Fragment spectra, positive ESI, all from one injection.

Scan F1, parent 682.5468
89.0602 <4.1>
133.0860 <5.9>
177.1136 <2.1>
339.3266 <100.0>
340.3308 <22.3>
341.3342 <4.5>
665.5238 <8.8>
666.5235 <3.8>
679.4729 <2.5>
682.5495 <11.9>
Likely formula C36H72O10 ([M+NH4]+, ion C36H76NO10+). Eluted at 7.0 min.
Structure candidates for C36H72O10 [M+NH4]+, most likely first: 0.18 CCCCCCCCCCCCCCCCCCCC(=O)OCCOCCOCCOCCOCCOCCOCCOCCO (in silico) | 0.05 CCCCCCCCC=CCCCCCCCCOCCOCCOCCOCCOCCOCCOCCOCCOCCO | 0.77 not listed

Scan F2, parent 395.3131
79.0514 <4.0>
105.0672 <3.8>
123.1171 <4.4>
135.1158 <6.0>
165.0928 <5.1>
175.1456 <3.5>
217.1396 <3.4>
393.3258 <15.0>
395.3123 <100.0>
Best ion formula, uncertain: C22H44NaO4+. A better scan would help confirm this. Eluted at 7.0 min.

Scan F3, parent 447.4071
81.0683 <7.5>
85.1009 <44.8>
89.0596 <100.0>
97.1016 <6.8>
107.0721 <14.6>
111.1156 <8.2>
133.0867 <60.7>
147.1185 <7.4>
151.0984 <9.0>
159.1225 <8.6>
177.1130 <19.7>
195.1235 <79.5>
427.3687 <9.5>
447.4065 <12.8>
Tentatively 2-[2-[2-(2-octadecoxyethoxy)ethoxy]ethoxy]ethanol, CCCCCCCCCCCCCCCCCCOCCOCCOCCOCCO or a related isomer (C26H54O5, [M+H]+). Eluted at 7.1 min.
Structure candidates for C26H54O5 [M+H]+, most likely first: 0.46 2-[2-[2-(2-octadecoxyethoxy)ethoxy]ethoxy]ethanol, CCCCCCCCCCCCCCCCCCOCCOCCOCCOCCO | 0.54 not listed

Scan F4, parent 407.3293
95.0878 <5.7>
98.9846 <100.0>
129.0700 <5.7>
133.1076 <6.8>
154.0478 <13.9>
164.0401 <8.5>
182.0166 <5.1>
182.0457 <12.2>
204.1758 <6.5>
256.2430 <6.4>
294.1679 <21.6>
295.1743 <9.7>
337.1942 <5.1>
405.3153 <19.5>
Likely formula C22H47O4P ([M+H]+, ion C22H48O4P+). Class: Organic phosphoric acids and derivatives. Eluted at 7.1 min.
Structure candidates for C22H47O4P [M+H]+, most likely first: 0.07 diheptyl octyl phosphate, CCCCCCCCOP(=O)(OCCCCCCC)OCCCCCCC | 0.05 bis(9-methyldecyl) hydrogen phosphate, CC(C)CCCCCCCCOP(=O)(O)OCCCCCCCCC(C)C | 0.05 diundecyl hydrogen phosphate, CCCCCCCCCCCOP(=O)(O)OCCCCCCCCCCC | 0.83 not listed

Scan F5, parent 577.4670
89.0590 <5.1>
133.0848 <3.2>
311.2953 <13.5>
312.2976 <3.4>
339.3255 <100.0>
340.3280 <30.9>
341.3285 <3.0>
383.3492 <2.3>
Likely formula C32H64O8 ([M+H]+, ion C32H65O8+). Eluted at 7.2 min.
Structure candidates for C32H64O8 [M+H]+, most likely first: 0.21 CCCCCCCCCCCCCCCCCCCC(=O)OCCOCCOCCOCCOCCOCCO (in silico) | 0.79 not listed

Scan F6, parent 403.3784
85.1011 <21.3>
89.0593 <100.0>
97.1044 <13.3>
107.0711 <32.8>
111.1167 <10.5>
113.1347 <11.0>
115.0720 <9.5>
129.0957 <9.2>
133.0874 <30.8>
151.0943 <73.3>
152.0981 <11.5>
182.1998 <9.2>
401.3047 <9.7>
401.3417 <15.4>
Likely formula C24H50O4 ([M+H]+, ion C24H51O4+). A better scan would help confirm this. Eluted at 7.3 min.
Structure candidates for C24H50O4 [M+H]+, most likely first: 0.34 2-[2-(2-octadecoxyethoxy)ethoxy]ethanol, CCCCCCCCCCCCCCCCCCOCCOCCOCCO | 0.66 not listed

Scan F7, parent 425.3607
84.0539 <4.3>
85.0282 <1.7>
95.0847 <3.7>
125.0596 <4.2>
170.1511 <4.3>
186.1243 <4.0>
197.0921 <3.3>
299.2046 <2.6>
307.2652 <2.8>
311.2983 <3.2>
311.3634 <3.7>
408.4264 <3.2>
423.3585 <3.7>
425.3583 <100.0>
Best ion formula, uncertain: C24H50NaO4+. This ion alone may not settle the call. Eluted at 7.3 min.

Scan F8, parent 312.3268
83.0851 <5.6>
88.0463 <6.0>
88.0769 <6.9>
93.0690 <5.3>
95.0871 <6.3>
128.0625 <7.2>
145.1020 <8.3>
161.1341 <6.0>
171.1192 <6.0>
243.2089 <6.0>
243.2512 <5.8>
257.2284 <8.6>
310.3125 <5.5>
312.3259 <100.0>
Best ion formula, uncertain: C20H42NO+. A better scan would help confirm this. Eluted at 7.4 min.

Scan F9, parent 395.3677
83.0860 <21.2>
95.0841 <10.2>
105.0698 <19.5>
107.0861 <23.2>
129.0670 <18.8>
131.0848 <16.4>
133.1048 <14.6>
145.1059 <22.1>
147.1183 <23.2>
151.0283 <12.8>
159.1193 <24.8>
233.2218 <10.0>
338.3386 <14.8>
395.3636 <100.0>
By mass alone: 131.0848 C10H11+, 107.0861 C8H11+, 105.0698 C8H9+, 83.0860 C6H11+. Eluted at 7.4 min.

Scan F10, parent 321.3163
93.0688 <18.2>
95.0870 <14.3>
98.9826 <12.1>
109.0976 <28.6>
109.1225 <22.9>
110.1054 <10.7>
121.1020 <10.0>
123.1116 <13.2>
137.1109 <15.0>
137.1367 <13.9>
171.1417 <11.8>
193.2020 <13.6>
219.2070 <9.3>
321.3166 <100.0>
Ion formula C22H41O+; adduct and structure open. A better scan would help confirm this. Eluted at 7.4 min.

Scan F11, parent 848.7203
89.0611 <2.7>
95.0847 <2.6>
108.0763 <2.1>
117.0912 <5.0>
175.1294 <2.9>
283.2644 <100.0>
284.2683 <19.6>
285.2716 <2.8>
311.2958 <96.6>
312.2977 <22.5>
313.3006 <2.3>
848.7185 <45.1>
Tentatively CCCCCCCCCCCCCCCCCC(=O)OCCOCCOCCOCCOCCOCCOCCOC(=O)CCCCCCCCCCCCCCC or a related isomer (C48H94O10, [M+NH4]+). Class: Glycerolipids. Eluted at 7.4 min.
Structure candidates for C48H94O10 [M+NH4]+, most likely first: 0.45 CCCCCCCCCCCCCCCCCC(=O)OCCOCCOCCOCCOCCOCCOCCOC(=O)CCCCCCCCCCCCCCC | 0.55 not listed

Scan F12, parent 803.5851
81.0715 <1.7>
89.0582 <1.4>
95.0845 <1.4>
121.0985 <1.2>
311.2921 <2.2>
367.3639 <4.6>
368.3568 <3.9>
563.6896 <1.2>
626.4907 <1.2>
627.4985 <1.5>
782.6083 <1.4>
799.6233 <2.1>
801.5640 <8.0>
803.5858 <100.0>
Not annotated. Eluted at 7.5 min.

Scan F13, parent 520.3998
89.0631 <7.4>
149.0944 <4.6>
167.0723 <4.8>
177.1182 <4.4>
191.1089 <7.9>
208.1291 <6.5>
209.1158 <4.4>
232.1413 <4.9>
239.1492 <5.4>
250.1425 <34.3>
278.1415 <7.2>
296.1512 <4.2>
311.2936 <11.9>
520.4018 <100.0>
Best ion formula, uncertain: C31H54NO5+. A better scan would help confirm this. Eluted at 7.5 min.

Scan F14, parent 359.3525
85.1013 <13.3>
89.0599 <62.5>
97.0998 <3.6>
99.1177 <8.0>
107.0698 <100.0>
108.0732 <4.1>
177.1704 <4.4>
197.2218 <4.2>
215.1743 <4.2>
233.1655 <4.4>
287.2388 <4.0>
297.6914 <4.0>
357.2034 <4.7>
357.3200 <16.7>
Likely formula C22H46O3 ([M+H]+, ion C22H47O3+). A better scan would help confirm this. Eluted at 7.5 min.
Structure candidates for C22H46O3 [M+H]+, most likely first: 0.46 2-(2-octadecoxyethoxy)ethanol, CCCCCCCCCCCCCCCCCCOCCOCCO | 0.03 2-[2-(16-methylheptadecoxy)ethoxy]ethanol, CC(C)CCCCCCCCCCCCCCCOCCOCCO | 0.03 2-methoxy-3-octadecoxypropan-1-ol, CCCCCCCCCCCCCCCCCCOCC(CO)OC | 0.48 not listed

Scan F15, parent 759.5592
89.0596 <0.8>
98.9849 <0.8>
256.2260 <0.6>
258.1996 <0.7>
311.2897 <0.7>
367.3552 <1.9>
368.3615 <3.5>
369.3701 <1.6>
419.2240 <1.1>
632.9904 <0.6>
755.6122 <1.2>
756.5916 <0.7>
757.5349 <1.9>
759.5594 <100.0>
Best ion formula, uncertain: C40H80NaO11+. This ion alone may not settle the call. Eluted at 7.5 min.

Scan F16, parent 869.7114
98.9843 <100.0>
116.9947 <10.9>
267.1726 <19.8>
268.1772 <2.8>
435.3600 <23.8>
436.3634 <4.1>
Likely formula C24H51O4P ([2M+H]+, ion C48H103O8P2+). This ion alone may not settle the call. Eluted at 7.5 min.

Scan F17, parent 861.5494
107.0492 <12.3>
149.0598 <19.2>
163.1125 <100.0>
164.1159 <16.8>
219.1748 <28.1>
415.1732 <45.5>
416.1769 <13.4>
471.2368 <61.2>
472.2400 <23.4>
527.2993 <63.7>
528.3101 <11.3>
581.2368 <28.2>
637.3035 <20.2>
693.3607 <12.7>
By mass alone: 163.1125 C11H15O+. Eluted at 7.5 min.

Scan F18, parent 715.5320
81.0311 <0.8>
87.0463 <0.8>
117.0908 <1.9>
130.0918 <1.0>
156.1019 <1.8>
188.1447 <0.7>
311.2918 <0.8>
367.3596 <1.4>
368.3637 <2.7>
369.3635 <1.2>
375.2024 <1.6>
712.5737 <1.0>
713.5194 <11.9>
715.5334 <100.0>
Best ion formula, uncertain: C38H76NaO10+. This ion alone may not settle the call. Eluted at 7.6 min.

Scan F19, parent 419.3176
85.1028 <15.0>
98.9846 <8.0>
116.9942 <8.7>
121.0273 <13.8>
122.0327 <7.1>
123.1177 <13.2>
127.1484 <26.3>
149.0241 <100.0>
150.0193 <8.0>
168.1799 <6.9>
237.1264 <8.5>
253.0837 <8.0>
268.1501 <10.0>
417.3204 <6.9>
Best ion formula, uncertain: C26H43O4+. Class: Benzene and substituted derivatives. Eluted at 7.8 min.
Structure candidates for C26H42O4 [M+H]+, most likely first: 0.22 Diisononyl phthalate, CC(C)CCCCCCOC(=O)c1ccccc1C(=O)OCCCCCCC(C)C | 0.78 not listed

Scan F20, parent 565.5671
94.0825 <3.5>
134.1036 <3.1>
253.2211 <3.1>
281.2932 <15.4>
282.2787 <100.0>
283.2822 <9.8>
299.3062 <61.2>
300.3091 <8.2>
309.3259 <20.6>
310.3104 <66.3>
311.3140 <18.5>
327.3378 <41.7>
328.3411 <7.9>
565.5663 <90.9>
[M+H]+ of C36H72N2O2; probably N-[2-(hexadecanoylamino)ethyl]octadecanamide, CCCCCCCCCCCCCCCCCC(=O)NCCNC(=O)CCCCCCCCCCCCCCC or a near isomer. Eluted at 7.8 min.
Structure candidates for C36H72N2O2 [M+H]+, most likely first: 0.72 N-[2-(hexadecanoylamino)ethyl]octadecanamide, CCCCCCCCCCCCCCCCCC(=O)NCCNC(=O)CCCCCCCCCCCCCCC | 0.28 not listed

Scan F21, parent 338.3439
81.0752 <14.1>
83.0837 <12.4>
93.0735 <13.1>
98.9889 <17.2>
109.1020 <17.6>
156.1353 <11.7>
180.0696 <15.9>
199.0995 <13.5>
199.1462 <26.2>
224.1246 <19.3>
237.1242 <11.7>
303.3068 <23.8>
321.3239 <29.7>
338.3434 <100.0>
Best ion formula, uncertain: C22H44NO+. A better scan would help confirm this. Some main peaks are unassigned, so the spectrum may be mixed. Eluted at 7.9 min.

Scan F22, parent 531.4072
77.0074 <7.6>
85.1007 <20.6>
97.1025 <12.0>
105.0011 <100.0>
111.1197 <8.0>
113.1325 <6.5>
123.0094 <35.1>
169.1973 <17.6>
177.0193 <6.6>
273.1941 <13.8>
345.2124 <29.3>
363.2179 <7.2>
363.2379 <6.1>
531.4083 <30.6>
Tentatively CCCCCCCCCCCCOC(=O)CCSCCC(=O)OCCCCCCC(O)CCCCC or a related isomer (C30H58O5S, [M+H]+). A better scan would help confirm this. Eluted at 8.0 min.
Structure candidates for C30H58O5S [M+H]+, most likely first: 0.19 CCCCCCCCCCCCOC(=O)CCSCCC(=O)OCCCCCCC(O)CCCCC | 0.10 Didodecyl 3,3'-sulphinylbispropionate, CCCCCCCCCCCCOC(=O)CC[S+]([O-])CCC(=O)OCCCCCCCCCCCC | 0.71 not listed

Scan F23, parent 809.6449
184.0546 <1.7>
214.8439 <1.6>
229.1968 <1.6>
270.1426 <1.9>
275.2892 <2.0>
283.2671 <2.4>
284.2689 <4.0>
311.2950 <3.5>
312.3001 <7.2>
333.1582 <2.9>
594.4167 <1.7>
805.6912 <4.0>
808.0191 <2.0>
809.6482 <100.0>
Best ion formula, uncertain: C46H90NaO9+. This ion alone may not settle the call. Eluted at 8.0 min.

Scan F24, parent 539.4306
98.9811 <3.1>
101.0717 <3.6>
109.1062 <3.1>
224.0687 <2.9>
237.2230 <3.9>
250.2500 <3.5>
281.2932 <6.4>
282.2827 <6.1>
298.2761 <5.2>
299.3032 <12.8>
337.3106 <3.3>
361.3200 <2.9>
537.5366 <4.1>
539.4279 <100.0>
Best ion formula, uncertain: C32H59O6+. The call may need more than this one scan. Eluted at 8.0 min.

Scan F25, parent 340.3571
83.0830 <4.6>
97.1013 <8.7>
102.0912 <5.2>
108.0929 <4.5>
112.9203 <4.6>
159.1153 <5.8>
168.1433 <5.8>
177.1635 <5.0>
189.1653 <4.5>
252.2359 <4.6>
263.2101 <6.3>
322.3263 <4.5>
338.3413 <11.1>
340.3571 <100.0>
Best ion formula, uncertain: C22H46NO+. Eluted at 8.1 min.

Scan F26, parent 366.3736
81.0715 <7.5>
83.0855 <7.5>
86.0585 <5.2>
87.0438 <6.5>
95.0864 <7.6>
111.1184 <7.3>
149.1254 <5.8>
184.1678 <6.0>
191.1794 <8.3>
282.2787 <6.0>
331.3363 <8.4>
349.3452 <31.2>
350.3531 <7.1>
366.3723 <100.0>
Likely the lipid FA 24:1 amide (C24H47NO, [M+H]+). Eluted at 8.1 min.

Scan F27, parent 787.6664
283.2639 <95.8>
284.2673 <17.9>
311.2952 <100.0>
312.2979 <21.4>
Tentatively CCCCCCCCCCCCCCCCCC(=O)OCCOCCOCCOCCOCCOCCOC(=O)CCCCCCCCCCCCCCC or a related isomer (C46H90O9, [M+H]+). Eluted at 8.2 min.
Structure candidates for C46H90O9 [M+H]+, most likely first: 0.65 CCCCCCCCCCCCCCCCCC(=O)OCCOCCOCCOCCOCCOCCOC(=O)CCCCCCCCCCCCCCC | 0.35 not listed

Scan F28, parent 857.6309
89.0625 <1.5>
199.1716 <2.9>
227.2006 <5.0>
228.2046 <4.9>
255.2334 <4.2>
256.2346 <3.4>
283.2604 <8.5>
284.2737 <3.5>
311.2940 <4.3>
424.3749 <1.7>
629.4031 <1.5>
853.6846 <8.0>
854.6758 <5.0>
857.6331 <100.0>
Best ion formula, uncertain: C46H90NaO12+. A better scan would help confirm this. Eluted at 8.3 min.

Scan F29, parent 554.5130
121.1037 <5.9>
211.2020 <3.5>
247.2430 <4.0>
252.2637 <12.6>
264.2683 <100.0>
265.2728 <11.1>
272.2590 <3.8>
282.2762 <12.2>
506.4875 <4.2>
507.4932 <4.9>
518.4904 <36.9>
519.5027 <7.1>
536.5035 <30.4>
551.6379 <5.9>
A weak lead: Cer 34:1;O3, C34H67NO4, [M+H]+. A better scan would help confirm this. Eluted at 8.4 min.

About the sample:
Organism: Homo sapiens
Acquired on: maXis
Extract: 90% ethanol
Method: RP C18 LC-MS/MS positive, maXis qTOF
Material: feces (swab extract)
Project: AMG 500 antibiotics 09222016
